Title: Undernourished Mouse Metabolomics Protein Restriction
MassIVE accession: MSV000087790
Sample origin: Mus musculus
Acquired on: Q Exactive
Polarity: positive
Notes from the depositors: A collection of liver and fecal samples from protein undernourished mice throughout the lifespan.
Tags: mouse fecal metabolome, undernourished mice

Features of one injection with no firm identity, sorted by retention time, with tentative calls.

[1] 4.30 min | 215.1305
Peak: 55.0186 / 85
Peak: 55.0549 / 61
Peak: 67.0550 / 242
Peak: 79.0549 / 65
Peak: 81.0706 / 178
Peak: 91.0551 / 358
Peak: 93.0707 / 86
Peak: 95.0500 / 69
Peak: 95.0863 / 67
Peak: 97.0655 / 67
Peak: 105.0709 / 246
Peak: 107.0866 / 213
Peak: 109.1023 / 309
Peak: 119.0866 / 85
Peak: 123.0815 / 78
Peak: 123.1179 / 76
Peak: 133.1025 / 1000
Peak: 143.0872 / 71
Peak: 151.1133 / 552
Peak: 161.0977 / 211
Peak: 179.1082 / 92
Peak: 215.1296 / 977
Tentatively the lipid FA 11:2;O2 (C11H18O4, [M+H]+).
Fragment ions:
- 215.1296 C11H19O4+ (precursor)
- 179.1082 C11H15O2+ (2 H2O lost)
- 161.0977 C11H13O+ (3 H2O lost)
- 151.1133 C10H15O+ (CH2O2 + H2O lost)
- 143.0872 C11H11+ (H8O4 lost)
- 133.1025 C10H13+ (CH6O4 lost)
- 123.1179 C9H15+ (C2H4O4 lost)
- 123.0815 C8H11O+ (C3H8O3 lost)
- 119.0866 C9H11+ (C2H8O4 lost)
- 109.1023 C8H13+
- 107.0866 C8H11+
- 105.0709 C8H9+
- 97.0655 C6H9O+
- 95.0863 C7H11+
- 95.0500 C6H7O+
- 93.0707 C7H9+
- 91.0551 C7H7+
- 81.0706 C6H9+
- 79.0549 C6H7+
- 67.0550 C5H7+
- 55.0549 C4H7+
- 55.0186 C3H3O+

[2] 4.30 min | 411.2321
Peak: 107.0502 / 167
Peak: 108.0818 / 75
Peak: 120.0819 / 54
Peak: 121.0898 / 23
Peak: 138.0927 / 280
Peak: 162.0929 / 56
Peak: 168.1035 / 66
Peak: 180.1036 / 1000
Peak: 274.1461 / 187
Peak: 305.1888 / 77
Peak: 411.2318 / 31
Ion C24H31N2O4+, likely [M+H]+ of C24H30N2O4; structure open. A better scan would help confirm this.
Fragment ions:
- 411.2318 C24H31N2O4+ (precursor)
- 274.1461 C16H20NO3+
- 180.1036 C10H14NO2+
- 168.1035 C9H14NO2+
- 162.0929 C10H12NO+
- 138.0927 C8H12NO+
- 120.0819 C8H10N+
- 108.0818 C7H10N+
- 107.0502 C7H7O+

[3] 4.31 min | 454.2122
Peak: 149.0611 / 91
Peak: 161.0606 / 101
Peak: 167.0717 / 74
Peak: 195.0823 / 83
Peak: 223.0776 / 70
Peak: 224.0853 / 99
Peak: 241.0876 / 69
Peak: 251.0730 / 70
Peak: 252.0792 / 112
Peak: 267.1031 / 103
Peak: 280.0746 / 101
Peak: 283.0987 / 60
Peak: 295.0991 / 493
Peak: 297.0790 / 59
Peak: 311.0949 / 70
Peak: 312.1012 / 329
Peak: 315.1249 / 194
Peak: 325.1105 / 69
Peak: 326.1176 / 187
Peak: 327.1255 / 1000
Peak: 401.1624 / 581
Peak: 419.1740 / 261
Ion C22H32NO9+, likely [M+NH4]+ of C22H28O9; structure open. A better scan would help confirm this.
Fragment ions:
- 419.1740 C22H27O8+ (H2O + NH3 lost)
- 401.1624 C22H25O7+ (2 H2O + NH3 lost)
- 327.1255 C19H19O5+
- 325.1105 C19H17O5+
- 241.0876 C15H13O3+
- 223.0776 C15H11O2+
- 195.0823 C14H11O+
- 167.0717 C9H11O3+
- 161.0606 C10H9O2+
- 149.0611 C9H9O2+

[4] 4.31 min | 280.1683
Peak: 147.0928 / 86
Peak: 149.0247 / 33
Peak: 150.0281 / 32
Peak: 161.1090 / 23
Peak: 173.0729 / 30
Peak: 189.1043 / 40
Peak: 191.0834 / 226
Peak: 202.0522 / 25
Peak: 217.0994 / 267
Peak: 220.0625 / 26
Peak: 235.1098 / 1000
Tentative composition C14H22N3O3+. A better scan would help confirm this.
Fragment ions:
- 235.1098 C12H15N2O3+ (C2H7N lost)
- 217.0994 C12H13N2O2+ (C2H9NO lost)
- 191.0834 C10H11N2O2+ (C4H11NO lost)
- 147.0928 C9H11N2+

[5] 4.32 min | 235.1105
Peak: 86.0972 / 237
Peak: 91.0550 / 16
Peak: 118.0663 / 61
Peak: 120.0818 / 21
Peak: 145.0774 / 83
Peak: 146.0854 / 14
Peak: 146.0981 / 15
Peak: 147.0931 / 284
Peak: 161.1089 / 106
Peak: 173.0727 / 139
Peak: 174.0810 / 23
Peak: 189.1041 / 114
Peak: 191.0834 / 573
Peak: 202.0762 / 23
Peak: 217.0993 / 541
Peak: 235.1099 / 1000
[M+H]+ of C12H14N2O3; best candidate, uncertain: 4-(2-hydroxyethyl)-6,7-dimethyl-1H-quinoxaline-2,3-dione, Cc1cc2[nH]c(=O)c(=O)n(CCO)c2cc1C. A better scan would help confirm this.
Chance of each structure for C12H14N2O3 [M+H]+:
- 4-(2-hydroxyethyl)-6,7-dimethyl-1H-quinoxaline-2,3-dione, Cc1cc2[nH]c(=O)c(=O)n(CCO)c2cc1C, p=0.52
- not listed, p=0.48
Fragment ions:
- 235.1099 C12H15N2O3+ (precursor)
- 217.0993 C12H13N2O2+ (H2O lost)
- 191.0834 C10H11N2O2+ (C2H4O lost)
- 189.1041 C11H13N2O+ (CH2O2 lost)
- 173.0727 C10H9N2O+ (C2H6O2 lost)
- 161.1089 C10H13N2+ (C2H2O3 lost)
- 147.0931 C9H11N2+ (C3H4O3 lost)
- 145.0774 C9H9N2+ (C3H6O3 lost)
- 118.0663 C8H8N+

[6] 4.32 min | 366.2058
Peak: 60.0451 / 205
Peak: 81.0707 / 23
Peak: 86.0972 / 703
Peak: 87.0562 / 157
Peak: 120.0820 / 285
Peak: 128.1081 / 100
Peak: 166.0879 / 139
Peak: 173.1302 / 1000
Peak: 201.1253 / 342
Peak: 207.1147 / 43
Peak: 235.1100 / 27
Ion C18H28N3O5+, likely [M+H]+ of C18H27N3O5; structure open. A better scan would help confirm this.
Chance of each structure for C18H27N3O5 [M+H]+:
- Ser-Ile-Phe, CCC(C)C(NC(=O)C(N)CO)C(=O)NC(Cc1ccccc1)C(=O)O, p=0.05
- Ser-Leu-Phe, CC(C)CC(NC(=O)C(N)CO)C(=O)NC(Cc1ccccc1)C(=O)O, p=0.05
- Leu-Ser-Phe, CC(C)CC(N)C(=O)NC(CO)C(=O)NC(Cc1ccccc1)C(=O)O, p=0.03
- Ser-Phe-Ile, CCC(C)C(NC(=O)C(Cc1ccccc1)NC(=O)C(N)CO)C(=O)O, p=0.03
- Ser-Phe-Leu, CC(C)CC(NC(=O)C(Cc1ccccc1)NC(=O)C(N)CO)C(=O)O, p=0.03
- not listed, p=0.81
Fragment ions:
- 201.1253 C9H17N2O3+
- 173.1302 C8H17N2O2+
- 166.0879 C9H12NO2+
- 128.1081 C7H14NO+
- 120.0820 C8H10N+
- 87.0562 C3H7N2O+
- 86.0972 C5H12N+
- 60.0451 C2H6NO+

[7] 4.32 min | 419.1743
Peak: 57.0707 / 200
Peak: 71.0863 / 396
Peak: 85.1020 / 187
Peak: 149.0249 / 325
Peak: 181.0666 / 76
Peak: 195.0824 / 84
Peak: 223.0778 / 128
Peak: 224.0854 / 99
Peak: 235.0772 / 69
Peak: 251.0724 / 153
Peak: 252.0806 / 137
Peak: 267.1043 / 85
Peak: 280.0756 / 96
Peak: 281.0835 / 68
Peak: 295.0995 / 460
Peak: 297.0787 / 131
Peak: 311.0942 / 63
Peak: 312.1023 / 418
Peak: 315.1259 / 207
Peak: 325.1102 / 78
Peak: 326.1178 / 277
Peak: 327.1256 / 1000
By mass alone: 85.1020 C6H13+, 71.0863 C5H11+, 57.0707 C4H9+.

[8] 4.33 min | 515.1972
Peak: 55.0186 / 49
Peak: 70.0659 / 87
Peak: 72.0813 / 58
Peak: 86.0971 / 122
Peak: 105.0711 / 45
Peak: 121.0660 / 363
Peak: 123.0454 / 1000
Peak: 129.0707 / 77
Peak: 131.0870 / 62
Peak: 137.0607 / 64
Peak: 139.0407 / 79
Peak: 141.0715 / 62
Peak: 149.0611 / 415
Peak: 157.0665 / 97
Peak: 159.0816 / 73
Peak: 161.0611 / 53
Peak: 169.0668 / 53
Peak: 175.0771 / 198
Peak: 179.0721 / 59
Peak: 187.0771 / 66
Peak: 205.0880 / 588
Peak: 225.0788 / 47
By mass alone: 86.0971 C5H12N+, 72.0813 C4H10N+, 70.0659 C4H8N+.

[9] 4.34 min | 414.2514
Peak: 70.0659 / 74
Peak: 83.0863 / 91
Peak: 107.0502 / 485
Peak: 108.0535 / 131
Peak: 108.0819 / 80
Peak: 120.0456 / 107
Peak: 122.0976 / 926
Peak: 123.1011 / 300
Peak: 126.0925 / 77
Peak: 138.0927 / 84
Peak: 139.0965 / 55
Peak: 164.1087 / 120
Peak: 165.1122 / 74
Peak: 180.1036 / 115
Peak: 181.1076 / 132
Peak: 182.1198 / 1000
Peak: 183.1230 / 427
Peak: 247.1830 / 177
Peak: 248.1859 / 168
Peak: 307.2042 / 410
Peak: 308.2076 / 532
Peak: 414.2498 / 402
By mass alone: 122.0976 C8H12N+, 108.0819 C7H10N+, 83.0863 C6H11+, 70.0659 C4H8N+.

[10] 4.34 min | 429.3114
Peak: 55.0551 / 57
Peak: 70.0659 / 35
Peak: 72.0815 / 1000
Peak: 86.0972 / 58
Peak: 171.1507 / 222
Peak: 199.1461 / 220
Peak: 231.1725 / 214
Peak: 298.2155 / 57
Ion C21H41N4O5+, likely [M+H]+ of C21H40N4O5; structure open. A better scan would help confirm this.
Fragment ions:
- 171.1507 C9H19N2O+
- 86.0972 C5H12N+
- 72.0815 C4H10N+
- 55.0551 C4H7+

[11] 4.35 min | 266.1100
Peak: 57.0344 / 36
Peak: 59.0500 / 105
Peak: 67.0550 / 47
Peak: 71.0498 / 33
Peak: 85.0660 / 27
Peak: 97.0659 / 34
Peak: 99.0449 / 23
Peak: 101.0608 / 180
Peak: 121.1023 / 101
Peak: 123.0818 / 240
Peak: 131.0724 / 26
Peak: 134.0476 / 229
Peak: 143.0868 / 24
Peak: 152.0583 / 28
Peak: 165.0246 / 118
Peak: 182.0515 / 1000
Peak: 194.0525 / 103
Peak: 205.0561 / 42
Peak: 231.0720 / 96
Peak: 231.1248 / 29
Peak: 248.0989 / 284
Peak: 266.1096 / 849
Likely CSc1nc(NCC=C(C)CO)c2[nH]cnc2n1 (C11H15N5OS, [M+H]+).
Chance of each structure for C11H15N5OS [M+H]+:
- CSc1nc(NCC=C(C)CO)c2[nH]cnc2n1, p=0.73
- CSc1nc(NC(O)C=C(C)C)c2[nH]cnc2n1, p=0.03
- not listed, p=0.24
Fragment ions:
- 266.1096 C11H16N5OS+ (precursor)
- 248.0989 C11H14N5S+ (H2O lost)
- 231.0720 C11H11N4S+ (H2O + NH3 lost)
- 123.0818 C8H11O+
- 67.0550 C5H7+
- 59.0500 C3H7O+

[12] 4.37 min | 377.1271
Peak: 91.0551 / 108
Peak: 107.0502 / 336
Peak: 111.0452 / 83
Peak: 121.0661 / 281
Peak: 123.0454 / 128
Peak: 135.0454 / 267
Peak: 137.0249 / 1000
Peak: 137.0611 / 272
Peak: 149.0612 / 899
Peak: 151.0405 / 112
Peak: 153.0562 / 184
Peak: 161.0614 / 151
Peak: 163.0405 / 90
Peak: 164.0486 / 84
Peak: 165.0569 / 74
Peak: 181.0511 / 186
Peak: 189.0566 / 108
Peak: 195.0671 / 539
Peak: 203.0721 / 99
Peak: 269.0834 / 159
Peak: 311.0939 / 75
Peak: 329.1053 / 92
Ion C19H21O8+, likely [M+H]+ of C19H20O8; structure open. A better scan would help confirm this.
Fragment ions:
- 329.1053 C18H17O6+ (CH4O2 lost)
- 311.0939 C18H15O5+ (CH6O3 lost)
- 269.0834 C16H13O4+
- 203.0721 C12H11O3+
- 195.0671 C10H11O4+
- 189.0566 C11H9O3+
- 181.0511 C9H9O4+
- 163.0405 C9H7O3+
- 161.0614 C10H9O2+
- 153.0562 C8H9O3+
- 151.0405 C8H7O3+
- 149.0612 C9H9O2+
- 137.0611 C8H9O2+
- 137.0249 C7H5O3+
- 135.0454 C8H7O2+
- 123.0454 C7H7O2+
- 121.0661 C8H9O+
- 111.0452 C6H7O2+
- 107.0502 C7H7O+
- 91.0551 C7H7+

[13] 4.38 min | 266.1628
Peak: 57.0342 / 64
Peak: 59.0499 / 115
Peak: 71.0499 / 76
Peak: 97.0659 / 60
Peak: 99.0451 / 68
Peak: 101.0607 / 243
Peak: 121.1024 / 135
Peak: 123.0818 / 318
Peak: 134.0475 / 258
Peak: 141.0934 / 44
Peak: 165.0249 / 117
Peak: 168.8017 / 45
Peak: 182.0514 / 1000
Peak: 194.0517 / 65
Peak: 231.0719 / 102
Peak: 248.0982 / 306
By mass alone: 121.1024 C9H13+, 59.0499 C3H7O+, 57.0342 C3H5O+.

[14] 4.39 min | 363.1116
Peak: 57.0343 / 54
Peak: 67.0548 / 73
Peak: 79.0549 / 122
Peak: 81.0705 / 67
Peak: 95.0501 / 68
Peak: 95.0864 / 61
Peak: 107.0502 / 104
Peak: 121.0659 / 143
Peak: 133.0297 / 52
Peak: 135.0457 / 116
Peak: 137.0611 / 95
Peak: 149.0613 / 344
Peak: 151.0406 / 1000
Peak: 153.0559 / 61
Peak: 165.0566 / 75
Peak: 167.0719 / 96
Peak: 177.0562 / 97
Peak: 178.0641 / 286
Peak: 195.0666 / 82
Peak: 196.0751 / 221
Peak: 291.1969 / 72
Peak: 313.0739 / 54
Ion C18H19O8+, likely [M+H]+ of C18H18O8; structure open.
Chance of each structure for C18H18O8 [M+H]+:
- COc1cc(C(=O)C(CO)Oc2ccc(C(=O)O)cc2OC)ccc1O (in silico), p=0.18
- not listed, p=0.82
Fragment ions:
- 313.0739 C17H13O6+ (CH6O2 lost)
- 195.0666 C10H11O4+
- 177.0562 C10H9O3+
- 167.0719 C9H11O3+
- 165.0566 C9H9O3+
- 153.0559 C8H9O3+
- 151.0406 C8H7O3+
- 149.0613 C9H9O2+
- 137.0611 C8H9O2+
- 135.0457 C8H7O2+
- 133.0297 C8H5O2+
- 121.0659 C8H9O+
- 107.0502 C7H7O+
- 95.0864 C7H11+
- 95.0501 C6H7O+
- 81.0705 C6H9+
- 79.0549 C6H7+
- 67.0548 C5H7+
- 57.0343 C3H5O+

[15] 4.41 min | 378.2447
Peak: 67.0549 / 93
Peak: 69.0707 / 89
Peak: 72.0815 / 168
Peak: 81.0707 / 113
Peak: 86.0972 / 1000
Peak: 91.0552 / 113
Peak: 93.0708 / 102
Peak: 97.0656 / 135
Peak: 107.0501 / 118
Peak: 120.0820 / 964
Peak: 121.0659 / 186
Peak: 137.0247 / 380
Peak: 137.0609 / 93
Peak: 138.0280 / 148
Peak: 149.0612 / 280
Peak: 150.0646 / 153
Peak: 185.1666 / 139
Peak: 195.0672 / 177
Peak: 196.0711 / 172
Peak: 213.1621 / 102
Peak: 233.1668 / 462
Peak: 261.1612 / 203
Tentative composition C18H36NO7+. A better scan would help confirm this.
Fragment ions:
- 213.1621 C16H21+
- 195.0672 C10H11O4+
- 149.0612 C9H9O2+
- 137.0609 C8H9O2+
- 137.0247 C7H5O3+
- 121.0659 C8H9O+
- 107.0501 C7H7O+
- 97.0656 C6H9O+
- 93.0708 C7H9+
- 91.0552 C7H7+
- 81.0707 C6H9+
- 69.0707 C5H9+
- 67.0549 C5H7+

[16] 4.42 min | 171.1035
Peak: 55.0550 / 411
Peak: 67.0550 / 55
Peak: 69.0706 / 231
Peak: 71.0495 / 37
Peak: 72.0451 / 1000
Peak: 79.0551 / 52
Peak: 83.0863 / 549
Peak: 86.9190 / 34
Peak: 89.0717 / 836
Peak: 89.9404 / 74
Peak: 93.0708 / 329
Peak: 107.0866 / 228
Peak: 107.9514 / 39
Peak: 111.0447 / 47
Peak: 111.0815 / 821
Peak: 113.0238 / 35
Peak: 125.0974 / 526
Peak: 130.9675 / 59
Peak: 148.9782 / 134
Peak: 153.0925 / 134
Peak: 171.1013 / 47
Ion C9H15O3+, likely [M+H]+ of C9H14O3; structure open. A better scan would help confirm this.
Fragment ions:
- 171.1013 C9H15O3+ (precursor)
- 153.0925 C9H13O2+ (H2O lost)
- 125.0974 C8H13O+ (CH2O2 lost)
- 111.0815 C7H11O+ (C2H4O2 lost)
- 111.0447 C6H7O2+ (C3H8O lost)
- 107.0866 C8H11+ (CH2O2 + H2O lost)
- 93.0708 C7H9+ (C2H6O3 lost)
- 83.0863 C6H11+ (C3H4O3 lost)
- 79.0551 C6H7+ (C3H8O3 lost)
- 69.0706 C5H9+
- 67.0550 C5H7+
- 55.0550 C4H7+

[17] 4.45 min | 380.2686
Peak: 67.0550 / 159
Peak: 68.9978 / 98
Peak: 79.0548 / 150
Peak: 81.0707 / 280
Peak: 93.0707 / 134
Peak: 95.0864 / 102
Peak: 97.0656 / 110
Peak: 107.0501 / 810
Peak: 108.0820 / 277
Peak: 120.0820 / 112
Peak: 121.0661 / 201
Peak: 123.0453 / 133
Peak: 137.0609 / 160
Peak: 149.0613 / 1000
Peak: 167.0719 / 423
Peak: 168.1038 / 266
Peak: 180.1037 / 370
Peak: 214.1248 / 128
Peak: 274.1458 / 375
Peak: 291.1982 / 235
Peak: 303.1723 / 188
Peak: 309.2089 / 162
Composition C18H38NO7+; not identified further. A better scan would help confirm this.
Fragment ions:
- 309.2089 C18H29O4+ (H9NO3 lost)
- 291.1982 C18H27O3+ (H11NO4 lost)
- 180.1037 C10H14NO2+
- 168.1038 C9H14NO2+
- 167.0719 C9H11O3+
- 149.0613 C9H9O2+
- 137.0609 C8H9O2+
- 123.0453 C7H7O2+
- 121.0661 C8H9O+
- 107.0501 C7H7O+
- 97.0656 C6H9O+
- 95.0864 C7H11+
- 93.0707 C7H9+
- 81.0707 C6H9+
- 79.0548 C6H7+
- 68.9978 C3HO2+
- 67.0550 C5H7+

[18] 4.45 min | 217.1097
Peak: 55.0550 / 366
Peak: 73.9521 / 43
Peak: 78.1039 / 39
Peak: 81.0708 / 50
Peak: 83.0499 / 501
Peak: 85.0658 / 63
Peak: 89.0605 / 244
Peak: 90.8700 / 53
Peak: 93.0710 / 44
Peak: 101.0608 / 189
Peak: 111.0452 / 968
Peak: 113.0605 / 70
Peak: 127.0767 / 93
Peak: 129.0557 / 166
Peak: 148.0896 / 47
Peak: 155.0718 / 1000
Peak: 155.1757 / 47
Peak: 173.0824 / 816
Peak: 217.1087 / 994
[M+H]+ of C10H16O5; best candidate, uncertain: Lactone G (AA-DEG), O=C1CCCCC(=O)OCCOCCO1. A better scan would help confirm this.
Chance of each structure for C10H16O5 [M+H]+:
- Lactone G (AA-DEG), O=C1CCCCC(=O)OCCOCCO1, p=0.52
- not listed, p=0.48
Fragment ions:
- 217.1087 C10H17O5+ (precursor)
- 173.0824 C8H13O4+ (C2H4O lost)
- 155.0718 C8H11O3+ (C2H6O2 lost)
- 129.0557 C6H9O3+ (C4H8O2 lost)
- 127.0767 C7H11O2+ (C3H6O3 lost)
- 113.0605 C6H9O2+
- 111.0452 C6H7O2+
- 101.0608 C5H9O2+
- 93.0710 C7H9+
- 89.0605 C4H9O2+
- 85.0658 C5H9O+
- 83.0499 C5H7O+
- 81.0708 C6H9+
- 55.0550 C4H7+

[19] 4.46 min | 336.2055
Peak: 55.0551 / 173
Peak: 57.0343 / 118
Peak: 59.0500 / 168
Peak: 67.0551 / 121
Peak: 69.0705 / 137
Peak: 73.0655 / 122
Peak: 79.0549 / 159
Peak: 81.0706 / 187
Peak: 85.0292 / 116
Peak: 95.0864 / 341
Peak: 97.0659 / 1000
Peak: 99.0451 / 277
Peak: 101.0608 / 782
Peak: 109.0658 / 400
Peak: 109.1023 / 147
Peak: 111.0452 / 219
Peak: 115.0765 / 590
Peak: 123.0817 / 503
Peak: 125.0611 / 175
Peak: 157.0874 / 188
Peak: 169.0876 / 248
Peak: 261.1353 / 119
Ion C15H30NO7+, likely [M+NH4]+ of C15H26O7; structure open.
Fragment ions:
- 261.1353 C12H21O6+ (C3H9NO lost)
- 169.0876 C9H13O3+
- 157.0874 C8H13O3+
- 125.0611 C7H9O2+
- 123.0817 C8H11O+
- 115.0765 C6H11O2+
- 111.0452 C6H7O2+
- 109.1023 C8H13+
- 109.0658 C7H9O+
- 101.0608 C5H9O2+
- 99.0451 C5H7O2+
- 97.0659 C6H9O+
- 95.0864 C7H11+
- 85.0292 C4H5O2+
- 81.0706 C6H9+
- 79.0549 C6H7+
- 73.0655 C4H9O+
- 69.0705 C5H9+
- 67.0551 C5H7+
- 59.0500 C3H7O+
- 57.0343 C3H5O+
- 55.0551 C4H7+

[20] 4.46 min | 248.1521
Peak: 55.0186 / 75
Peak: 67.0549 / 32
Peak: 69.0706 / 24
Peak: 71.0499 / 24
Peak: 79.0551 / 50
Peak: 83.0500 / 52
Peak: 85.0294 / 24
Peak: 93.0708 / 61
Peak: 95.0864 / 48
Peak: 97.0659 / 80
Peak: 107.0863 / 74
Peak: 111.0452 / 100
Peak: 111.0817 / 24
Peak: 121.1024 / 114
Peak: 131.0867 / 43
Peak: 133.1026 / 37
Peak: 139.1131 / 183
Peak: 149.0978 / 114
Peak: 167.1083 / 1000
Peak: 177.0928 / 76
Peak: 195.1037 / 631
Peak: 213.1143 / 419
Ion C11H22NO5+, likely [M+NH4]+ of C11H18O5; structure open. A better scan would help confirm this.
Chance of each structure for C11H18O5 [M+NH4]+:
- 4-oxoundecanedioic acid, O=C(O)CCCCCCC(=O)CCC(=O)O (in silico), p=0.10
- 6-oxoundecanedioic acid, O=C(O)CCCCC(=O)CCCCC(=O)O, p=0.03
- not listed, p=0.87
Fragment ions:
- 213.1143 C11H17O4+ (H2O + NH3 lost)
- 195.1037 C11H15O3+ (2 H2O + NH3 lost)
- 177.0928 C11H13O2+ (H9NO3 lost)
- 167.1083 C10H15O2+ (CH7NO3 lost)
- 149.0978 C10H13O+ (CH9NO4 lost)
- 139.1131 C9H15O+
- 131.0867 C10H11+
- 121.1024 C9H13+
- 111.0452 C6H7O2+
- 107.0863 C8H11+
- 97.0659 C6H9O+
- 95.0864 C7H11+
- 93.0708 C7H9+
- 83.0500 C5H7O+
- 79.0551 C6H7+
- 55.0186 C3H3O+

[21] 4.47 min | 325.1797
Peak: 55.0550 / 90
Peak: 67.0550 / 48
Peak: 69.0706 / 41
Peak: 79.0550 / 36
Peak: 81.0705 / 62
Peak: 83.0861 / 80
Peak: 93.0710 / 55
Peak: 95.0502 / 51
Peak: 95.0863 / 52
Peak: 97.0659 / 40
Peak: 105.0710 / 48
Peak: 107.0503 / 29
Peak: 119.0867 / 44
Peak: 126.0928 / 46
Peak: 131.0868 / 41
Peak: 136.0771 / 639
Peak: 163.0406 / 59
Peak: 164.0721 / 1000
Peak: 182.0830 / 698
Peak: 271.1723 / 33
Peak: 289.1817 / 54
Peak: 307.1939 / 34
Tentative composition C16H25N2O5+. Another ion of the same compound would help confirm this.
Fragment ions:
- 182.0830 C9H12NO3+
- 164.0721 C9H10NO2+
- 163.0406 C9H7O3+
- 136.0771 C8H10NO+
- 131.0868 C10H11+
- 126.0928 C7H12NO+
- 119.0867 C9H11+
- 105.0710 C8H9+
- 97.0659 C6H9O+
- 95.0863 C7H11+
- 95.0502 C6H7O+
- 93.0710 C7H9+
- 83.0861 C6H11+
- 81.0705 C6H9+
- 69.0706 C5H9+
- 67.0550 C5H7+
- 55.0550 C4H7+

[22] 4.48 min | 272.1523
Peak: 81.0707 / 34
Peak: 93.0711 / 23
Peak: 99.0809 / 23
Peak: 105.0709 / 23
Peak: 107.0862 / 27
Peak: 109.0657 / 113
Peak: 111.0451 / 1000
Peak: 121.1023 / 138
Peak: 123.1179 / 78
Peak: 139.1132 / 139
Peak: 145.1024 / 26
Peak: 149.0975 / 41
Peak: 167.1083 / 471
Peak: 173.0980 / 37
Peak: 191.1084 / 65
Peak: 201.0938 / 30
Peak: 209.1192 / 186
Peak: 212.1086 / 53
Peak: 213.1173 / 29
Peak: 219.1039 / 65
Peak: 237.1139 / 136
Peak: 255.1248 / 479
Tentative composition C13H22NO5+. A better scan would help confirm this.
Fragment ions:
- 255.1248 C13H19O5+ (NH3 lost)
- 237.1139 C13H17O4+ (H2O + NH3 lost)
- 219.1039 C13H15O3+ (2 H2O + NH3 lost)
- 209.1192 C12H17O3+ (CH5NO2 lost)
- 191.1084 C12H15O2+ (CH7NO3 lost)
- 167.1083 C10H15O2+
- 149.0975 C10H13O+
- 139.1132 C9H15O+
- 123.1179 C9H15+
- 121.1023 C9H13+
- 111.0451 C6H7O2+
- 109.0657 C7H9O+
